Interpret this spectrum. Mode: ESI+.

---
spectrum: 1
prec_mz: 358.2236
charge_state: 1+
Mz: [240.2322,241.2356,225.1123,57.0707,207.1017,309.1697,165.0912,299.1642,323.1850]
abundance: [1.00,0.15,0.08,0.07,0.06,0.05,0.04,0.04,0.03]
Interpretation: Best ion formula, uncertain: C18H32NO6+. Confidence 0.64. RT 547 s.
Annotated peaks: 57.0707 = C4H9+; 165.0912 = C10H13O2+; 225.1123 = C12H17O4+; 240.2322 = C15H30NO+; 309.1697 = C17H25O5+ (loss of CH7NO)

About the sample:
Listed for the study as a whole: Synechococcus, environmental samples
Instrument: Q Exactive HF-X
Preparation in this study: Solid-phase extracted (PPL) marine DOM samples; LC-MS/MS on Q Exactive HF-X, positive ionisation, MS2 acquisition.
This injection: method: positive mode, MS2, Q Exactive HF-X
Study: DOM Interlab-LCMS 2021 - lab 18
Keywords: DOM, Interlab LCMS
MassIVE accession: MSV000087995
